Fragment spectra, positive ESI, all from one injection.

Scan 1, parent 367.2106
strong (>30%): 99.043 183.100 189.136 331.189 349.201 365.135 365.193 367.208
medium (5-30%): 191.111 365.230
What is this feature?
Neutral losses: H2O to 349.201, 2 H2O to 331.189. tR 3.8 min.

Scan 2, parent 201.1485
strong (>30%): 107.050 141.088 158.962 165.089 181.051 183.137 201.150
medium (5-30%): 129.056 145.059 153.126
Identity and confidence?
Ion formula probably C11H21O3+. A better scan would help confirm this. Some main peaks are unassigned, so the spectrum may be mixed. tR 2.4 min.

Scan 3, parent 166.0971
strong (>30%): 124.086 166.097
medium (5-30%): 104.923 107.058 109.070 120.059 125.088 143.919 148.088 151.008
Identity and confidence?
Ion formula probably C8H12N3O+. A better scan would help confirm this. tR 9.0 min.

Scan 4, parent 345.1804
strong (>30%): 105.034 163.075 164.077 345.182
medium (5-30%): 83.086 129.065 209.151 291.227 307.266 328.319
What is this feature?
Low-mass fragments fit 83.086 C6H11+. tR 5.9 min.

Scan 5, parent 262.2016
strong (>30%): 209.154 [C13H21O2+ (2 H2O + NH3 lost)] 227.128 227.164 [C13H23O3+ (H2O + NH3 lost)]
medium (5-30%): 85.063 123.078 125.096 [C8H13O+ (C5H15NO3 lost)] 127.111 133.102 [C10H13+ (C3H15NO4 lost)] 151.113 [C10H15O+ (C3H13NO3 lost)] 245.140
Annotation?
Likely formula C13H24O4 ([M+NH4]+, ion C13H28NO4+). A better scan would help confirm this. (p = 0.91). tR 3.0 min.
Candidates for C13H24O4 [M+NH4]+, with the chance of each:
- Brassylic acid, O=C(O)CCCCCCCCCCCC(=O)O, p=17%
- something else, p=83%

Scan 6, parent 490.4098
strong (>30%): 313.274 [C19H37O3+ (C8H19NO3 lost)] 455.372 [C27H51O5+ (H2O + NH3 lost)]
medium (5-30%): 85.068 107.084 217.143 [C11H21O4+] 239.237 [C16H31O+] 315.302 331.281 456.374 488.373
Best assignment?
Ion formula probably C27H56NO6+. Another ion of the same compound would help confirm this. (p = 0.63). tR 8.0 min.

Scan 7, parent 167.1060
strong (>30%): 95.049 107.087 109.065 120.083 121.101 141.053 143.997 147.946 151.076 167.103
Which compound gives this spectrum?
Neutral losses: CH2O2 to 121.101. tR 1.8 min.

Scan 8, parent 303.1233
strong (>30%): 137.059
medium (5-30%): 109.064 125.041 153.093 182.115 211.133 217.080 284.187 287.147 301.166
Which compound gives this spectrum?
Ion formula probably C17H19O5+. A better scan would help confirm this. tR 2.3 min.

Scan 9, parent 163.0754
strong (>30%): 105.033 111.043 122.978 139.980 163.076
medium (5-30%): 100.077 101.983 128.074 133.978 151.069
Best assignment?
Ion formula probably C10H11O2+. A better scan would help confirm this. tR 3.5 min.

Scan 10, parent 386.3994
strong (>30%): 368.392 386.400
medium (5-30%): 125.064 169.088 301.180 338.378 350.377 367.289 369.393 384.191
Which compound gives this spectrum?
Ion formula probably C24H52NO2+. A better scan would help confirm this. tR 7.5 min.

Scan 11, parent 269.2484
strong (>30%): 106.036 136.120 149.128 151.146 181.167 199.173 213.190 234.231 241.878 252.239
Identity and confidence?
Unknown. tR 7.5 min.

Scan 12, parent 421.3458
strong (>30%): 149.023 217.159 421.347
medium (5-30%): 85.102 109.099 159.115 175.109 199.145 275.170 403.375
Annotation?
Ion formula probably C30H45O+. A better scan would help confirm this. tR 8.8 min.

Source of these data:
Organism or sample type: Homo sapiens
MS platform: maXis
Preparation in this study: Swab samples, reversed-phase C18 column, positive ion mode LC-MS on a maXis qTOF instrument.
Material: skin swab, navel
Method: C18 column, positive mode, maXis
Data set: Surferbiome Morocco
